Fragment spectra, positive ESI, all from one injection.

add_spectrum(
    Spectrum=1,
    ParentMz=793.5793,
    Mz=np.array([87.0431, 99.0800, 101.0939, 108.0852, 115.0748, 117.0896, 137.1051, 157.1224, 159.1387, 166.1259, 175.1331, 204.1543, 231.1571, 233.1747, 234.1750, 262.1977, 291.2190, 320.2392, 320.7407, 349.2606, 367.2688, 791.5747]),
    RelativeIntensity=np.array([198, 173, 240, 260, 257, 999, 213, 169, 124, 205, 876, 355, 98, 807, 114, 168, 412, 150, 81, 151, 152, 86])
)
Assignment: By mass alone: 115.0748 C6H11O2+, 99.0800 C6H11O+. No confident formula. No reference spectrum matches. Elutes at 8.8 min.

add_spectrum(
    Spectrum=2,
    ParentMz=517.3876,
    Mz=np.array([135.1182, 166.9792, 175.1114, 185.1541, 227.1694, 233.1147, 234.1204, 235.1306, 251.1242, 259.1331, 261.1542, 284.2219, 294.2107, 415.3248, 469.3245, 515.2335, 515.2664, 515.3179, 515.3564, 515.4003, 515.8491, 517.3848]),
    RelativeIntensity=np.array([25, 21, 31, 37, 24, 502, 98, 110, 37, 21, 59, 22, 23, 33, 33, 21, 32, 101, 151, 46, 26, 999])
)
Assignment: Best ion formula, uncertain: C30H54NaO5+. A better scan would help confirm this. Elutes at 8.8 min.

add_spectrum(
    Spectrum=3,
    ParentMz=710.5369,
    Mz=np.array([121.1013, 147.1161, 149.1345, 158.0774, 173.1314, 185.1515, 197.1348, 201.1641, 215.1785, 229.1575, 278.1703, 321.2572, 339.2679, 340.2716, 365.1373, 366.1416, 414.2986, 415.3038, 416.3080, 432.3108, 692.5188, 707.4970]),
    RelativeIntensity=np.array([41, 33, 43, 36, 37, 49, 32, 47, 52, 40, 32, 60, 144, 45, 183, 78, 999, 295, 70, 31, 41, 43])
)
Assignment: Best ion formula, uncertain: C44H72NO6+. Confidence 0.53. Elutes at 8.8 min.
Peaks:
  121.1013 C9H13+
  215.1785 C16H23+
  321.2572 C24H33+
  365.1373 C22H21O5+
  414.2986 C26H40NO3+
Structure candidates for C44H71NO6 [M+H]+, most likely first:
  CCC=CCC=CCC=CCCCCCCCC(=O)OC1CCC2(C)C(CCC3C2CC(O)C2(C)C(C(C)CCC(=O)NCC(=O)O)CCC32)C1: 0.29
  none of these: 0.71

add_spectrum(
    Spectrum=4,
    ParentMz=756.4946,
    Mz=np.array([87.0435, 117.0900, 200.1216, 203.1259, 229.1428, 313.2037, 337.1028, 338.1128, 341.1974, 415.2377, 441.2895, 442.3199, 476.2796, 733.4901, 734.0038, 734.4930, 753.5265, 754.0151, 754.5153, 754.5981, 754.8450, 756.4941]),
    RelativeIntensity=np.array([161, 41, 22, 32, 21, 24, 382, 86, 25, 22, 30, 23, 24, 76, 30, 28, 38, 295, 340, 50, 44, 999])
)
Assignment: By mass alone: 117.0900 C6H13O2+, 87.0435 C4H7O2+. No confident formula. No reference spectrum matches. Elutes at 8.8 min.

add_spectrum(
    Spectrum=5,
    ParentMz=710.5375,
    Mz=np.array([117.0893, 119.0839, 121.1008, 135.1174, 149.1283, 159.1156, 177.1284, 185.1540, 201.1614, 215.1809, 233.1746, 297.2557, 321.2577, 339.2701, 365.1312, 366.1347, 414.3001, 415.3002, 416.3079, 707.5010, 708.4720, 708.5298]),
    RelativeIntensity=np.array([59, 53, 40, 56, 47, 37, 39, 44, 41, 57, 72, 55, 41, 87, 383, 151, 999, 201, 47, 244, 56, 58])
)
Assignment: Ion formula C44H72NO6+; adduct and structure open. A better scan would help confirm this. Elutes at 8.8 min.

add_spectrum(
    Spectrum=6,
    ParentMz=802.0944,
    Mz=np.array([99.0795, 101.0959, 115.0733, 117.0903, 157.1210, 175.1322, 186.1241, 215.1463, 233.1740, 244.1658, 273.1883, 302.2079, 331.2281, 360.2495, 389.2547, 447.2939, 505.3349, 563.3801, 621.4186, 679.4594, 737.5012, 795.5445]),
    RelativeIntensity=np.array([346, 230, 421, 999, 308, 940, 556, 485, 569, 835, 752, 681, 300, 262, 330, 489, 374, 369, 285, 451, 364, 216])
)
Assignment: By mass alone: 157.1210 C9H17O2+, 117.0903 C6H13O2+, 101.0959 C6H13O+, 99.0795 C6H11O+. No confident formula. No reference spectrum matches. Elutes at 8.8 min.

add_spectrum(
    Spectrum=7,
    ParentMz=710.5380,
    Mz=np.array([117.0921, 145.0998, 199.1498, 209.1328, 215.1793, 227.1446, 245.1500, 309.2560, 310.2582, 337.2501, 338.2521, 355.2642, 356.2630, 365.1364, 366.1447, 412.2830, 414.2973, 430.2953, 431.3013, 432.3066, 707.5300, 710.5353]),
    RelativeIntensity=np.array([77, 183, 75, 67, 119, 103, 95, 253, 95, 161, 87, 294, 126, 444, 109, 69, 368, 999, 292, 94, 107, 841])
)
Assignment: Ion C44H72NO6+, likely [M+H]+ of C44H71NO6; structure open. Elutes at 8.8 min.

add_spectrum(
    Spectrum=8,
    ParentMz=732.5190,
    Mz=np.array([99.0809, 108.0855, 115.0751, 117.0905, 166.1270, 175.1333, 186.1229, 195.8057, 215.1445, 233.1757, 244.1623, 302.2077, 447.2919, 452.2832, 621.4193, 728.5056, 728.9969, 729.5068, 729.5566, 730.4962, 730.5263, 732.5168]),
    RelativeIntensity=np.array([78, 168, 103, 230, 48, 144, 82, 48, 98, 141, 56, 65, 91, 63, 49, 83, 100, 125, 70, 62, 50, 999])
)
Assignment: Ion formula C44H71NNaO6+; adduct and structure open. This ion alone may not settle the call. Elutes at 8.9 min.

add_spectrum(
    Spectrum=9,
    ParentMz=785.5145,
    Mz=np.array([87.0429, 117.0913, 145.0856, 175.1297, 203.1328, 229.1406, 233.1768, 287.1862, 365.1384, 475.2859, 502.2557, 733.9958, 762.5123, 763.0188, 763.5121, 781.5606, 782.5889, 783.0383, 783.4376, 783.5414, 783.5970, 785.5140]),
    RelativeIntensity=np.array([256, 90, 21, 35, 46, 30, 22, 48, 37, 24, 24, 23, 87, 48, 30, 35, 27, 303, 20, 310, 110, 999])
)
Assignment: By mass alone: 145.0856 C7H13O3+. No confident formula. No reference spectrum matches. Elutes at 8.9 min.

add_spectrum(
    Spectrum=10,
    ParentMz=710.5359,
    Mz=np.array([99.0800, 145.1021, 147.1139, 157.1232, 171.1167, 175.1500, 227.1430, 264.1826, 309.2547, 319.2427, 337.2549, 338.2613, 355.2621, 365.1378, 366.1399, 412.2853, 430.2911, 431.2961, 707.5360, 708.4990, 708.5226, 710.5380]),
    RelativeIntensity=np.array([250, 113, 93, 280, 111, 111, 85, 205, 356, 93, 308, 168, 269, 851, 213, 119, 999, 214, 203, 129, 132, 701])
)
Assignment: By mass alone: 99.0800 C6H11O+. No confident formula. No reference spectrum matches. Elutes at 8.9 min.

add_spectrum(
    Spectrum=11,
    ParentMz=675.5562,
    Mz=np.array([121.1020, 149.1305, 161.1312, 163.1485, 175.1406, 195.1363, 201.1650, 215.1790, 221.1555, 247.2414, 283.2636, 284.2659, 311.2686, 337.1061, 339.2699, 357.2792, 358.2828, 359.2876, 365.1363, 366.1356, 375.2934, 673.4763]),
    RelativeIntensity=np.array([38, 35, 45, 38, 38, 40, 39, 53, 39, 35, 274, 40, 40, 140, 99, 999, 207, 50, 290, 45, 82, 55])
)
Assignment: Best ion formula, uncertain: C42H75O6+. A better scan would help confirm this. Elutes at 8.9 min.

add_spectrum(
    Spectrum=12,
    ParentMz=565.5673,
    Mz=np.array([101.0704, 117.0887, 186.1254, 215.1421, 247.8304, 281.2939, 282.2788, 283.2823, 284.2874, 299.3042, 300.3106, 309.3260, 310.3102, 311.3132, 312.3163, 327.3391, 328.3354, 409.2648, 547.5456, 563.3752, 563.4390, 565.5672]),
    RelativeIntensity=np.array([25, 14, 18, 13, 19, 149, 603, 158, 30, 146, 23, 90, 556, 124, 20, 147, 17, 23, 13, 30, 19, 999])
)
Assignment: Likely N-[2-(hexadecanoylamino)ethyl]octadecanamide, CCCCCCCCCCCCCCCCCC(=O)NCCNC(=O)CCCCCCCCCCCCCCC or a close isomer (C36H72N2O2, [M+H]+). Elutes at 8.9 min.

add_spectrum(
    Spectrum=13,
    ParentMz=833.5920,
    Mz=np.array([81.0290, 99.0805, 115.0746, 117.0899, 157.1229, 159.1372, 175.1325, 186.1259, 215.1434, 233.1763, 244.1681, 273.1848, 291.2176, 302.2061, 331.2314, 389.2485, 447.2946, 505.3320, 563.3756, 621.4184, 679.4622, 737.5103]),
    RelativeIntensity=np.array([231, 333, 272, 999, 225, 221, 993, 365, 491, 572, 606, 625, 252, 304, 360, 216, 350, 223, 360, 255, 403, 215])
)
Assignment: By mass alone: 159.1372 C9H19O2+, 117.0899 C6H13O2+, 115.0746 C6H11O2+, 99.0805 C6H11O+. No confident formula. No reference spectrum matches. Elutes at 8.9 min.

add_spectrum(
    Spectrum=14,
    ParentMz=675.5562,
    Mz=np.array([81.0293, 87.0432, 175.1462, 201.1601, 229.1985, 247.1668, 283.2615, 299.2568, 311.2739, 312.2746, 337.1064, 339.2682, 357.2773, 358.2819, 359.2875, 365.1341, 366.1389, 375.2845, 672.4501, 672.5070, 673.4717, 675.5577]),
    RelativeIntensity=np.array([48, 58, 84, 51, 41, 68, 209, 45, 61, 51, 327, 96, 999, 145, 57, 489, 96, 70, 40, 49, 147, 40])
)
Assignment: Best ion formula, uncertain: C42H75O6+. Confidence 0.68. Elutes at 8.9 min.
Peaks:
  87.0432 C4H7O2+
  283.2615 C18H35O2+
  299.2568 C18H35O3+
  357.2773 C24H37O2+
  675.5577 C42H75O6+ precursor
Structure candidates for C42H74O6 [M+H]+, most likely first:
  CCCCCCC(O)CCCCCCCCCCC(=O)OC1CCC2(C)C(CCC3C2CC(O)C2(C)C(C(C)CCC(=O)O)CCC32)C1 (in silico): 0.07
  CCCCCCC(O)CCCCCCCCCCC(=O)OC1CCC2(C)C(C1)CC(O)C1C2CCC2(C)C(C(C)CCC(=O)O)CCC12 (in silico): 0.04
  none of these: 0.89

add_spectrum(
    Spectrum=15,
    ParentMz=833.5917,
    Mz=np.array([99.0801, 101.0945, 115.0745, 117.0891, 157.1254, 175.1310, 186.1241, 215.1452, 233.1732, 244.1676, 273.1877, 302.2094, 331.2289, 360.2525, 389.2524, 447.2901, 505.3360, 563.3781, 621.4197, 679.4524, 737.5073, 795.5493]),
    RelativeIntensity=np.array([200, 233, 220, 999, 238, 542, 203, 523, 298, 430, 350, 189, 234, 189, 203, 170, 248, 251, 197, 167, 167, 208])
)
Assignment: By mass alone: 115.0745 C6H11O2+, 99.0801 C6H11O+. No confident formula. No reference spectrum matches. Elutes at 8.9 min.

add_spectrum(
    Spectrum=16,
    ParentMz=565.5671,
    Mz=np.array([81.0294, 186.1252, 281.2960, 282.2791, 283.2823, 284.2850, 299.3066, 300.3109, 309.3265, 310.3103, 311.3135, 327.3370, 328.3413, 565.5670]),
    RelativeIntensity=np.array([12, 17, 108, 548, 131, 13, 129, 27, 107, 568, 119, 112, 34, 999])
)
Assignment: Ion formula C36H73N2O2+; adduct and structure open. A better scan would help confirm this. Elutes at 9.0 min.

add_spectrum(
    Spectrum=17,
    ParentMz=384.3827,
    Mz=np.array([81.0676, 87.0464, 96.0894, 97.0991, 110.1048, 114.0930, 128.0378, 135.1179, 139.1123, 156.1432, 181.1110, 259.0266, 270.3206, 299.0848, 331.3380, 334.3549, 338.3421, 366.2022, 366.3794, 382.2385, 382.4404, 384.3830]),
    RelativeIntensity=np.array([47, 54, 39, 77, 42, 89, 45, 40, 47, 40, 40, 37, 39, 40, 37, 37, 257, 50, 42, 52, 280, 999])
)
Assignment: Ion formula C24H50NO2+; adduct and structure open. A better scan would help confirm this. Elutes at 9.0 min.

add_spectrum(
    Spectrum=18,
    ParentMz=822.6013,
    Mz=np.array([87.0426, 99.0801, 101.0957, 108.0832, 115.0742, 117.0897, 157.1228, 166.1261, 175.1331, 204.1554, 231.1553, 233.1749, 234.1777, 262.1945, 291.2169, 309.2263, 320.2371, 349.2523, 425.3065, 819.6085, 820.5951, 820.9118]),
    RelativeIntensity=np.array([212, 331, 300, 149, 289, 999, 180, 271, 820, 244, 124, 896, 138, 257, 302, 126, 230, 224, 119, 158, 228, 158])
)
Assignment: By mass alone: 101.0957 C6H13O+, 99.0801 C6H11O+. No confident formula. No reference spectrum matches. Elutes at 9.0 min.

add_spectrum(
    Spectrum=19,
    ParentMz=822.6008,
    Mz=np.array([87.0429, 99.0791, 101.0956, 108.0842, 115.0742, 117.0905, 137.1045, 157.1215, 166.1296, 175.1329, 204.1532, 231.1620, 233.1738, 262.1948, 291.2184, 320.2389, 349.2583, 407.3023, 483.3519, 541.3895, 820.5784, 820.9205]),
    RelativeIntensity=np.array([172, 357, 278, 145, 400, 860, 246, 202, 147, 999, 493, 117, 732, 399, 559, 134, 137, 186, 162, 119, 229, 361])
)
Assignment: By mass alone: 157.1215 C9H17O2+, 117.0905 C6H13O2+, 101.0956 C6H13O+. No confident formula. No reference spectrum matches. Elutes at 9.0 min.

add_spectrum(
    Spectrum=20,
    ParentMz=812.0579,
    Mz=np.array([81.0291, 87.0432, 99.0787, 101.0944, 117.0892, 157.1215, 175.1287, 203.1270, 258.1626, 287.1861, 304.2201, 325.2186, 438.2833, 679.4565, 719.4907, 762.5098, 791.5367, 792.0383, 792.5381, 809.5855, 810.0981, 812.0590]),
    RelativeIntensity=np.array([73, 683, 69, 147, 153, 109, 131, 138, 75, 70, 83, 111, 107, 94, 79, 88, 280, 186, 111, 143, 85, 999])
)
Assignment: By mass alone: 157.1215 C9H17O2+, 87.0432 C4H7O2+. No confident formula. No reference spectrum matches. Elutes at 9.1 min.

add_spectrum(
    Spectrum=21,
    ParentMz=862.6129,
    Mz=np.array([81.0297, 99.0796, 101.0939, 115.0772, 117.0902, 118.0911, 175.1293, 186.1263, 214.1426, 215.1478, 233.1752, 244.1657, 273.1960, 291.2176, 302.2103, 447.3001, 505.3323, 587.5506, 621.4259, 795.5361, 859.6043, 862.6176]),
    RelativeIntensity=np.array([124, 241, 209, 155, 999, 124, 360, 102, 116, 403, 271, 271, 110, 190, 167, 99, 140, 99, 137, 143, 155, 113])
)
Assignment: By mass alone: 117.0902 C6H13O2+, 99.0796 C6H11O+. No confident formula. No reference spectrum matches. Elutes at 9.1 min.

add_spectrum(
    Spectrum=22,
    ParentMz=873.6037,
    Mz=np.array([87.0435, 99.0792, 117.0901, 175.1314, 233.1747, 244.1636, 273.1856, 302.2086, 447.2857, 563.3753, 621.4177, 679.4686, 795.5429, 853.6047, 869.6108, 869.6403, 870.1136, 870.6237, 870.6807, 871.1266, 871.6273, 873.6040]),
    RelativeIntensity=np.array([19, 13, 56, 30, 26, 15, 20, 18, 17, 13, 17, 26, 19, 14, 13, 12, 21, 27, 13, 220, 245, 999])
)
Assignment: By mass alone: 117.0901 C6H13O2+, 87.0435 C4H7O2+. No confident formula. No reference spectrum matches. Elutes at 9.1 min.

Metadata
Sample origin: Homo sapiens
Instrument: maXis
Material: feces
Dataset: Danone fermentation study
Accession: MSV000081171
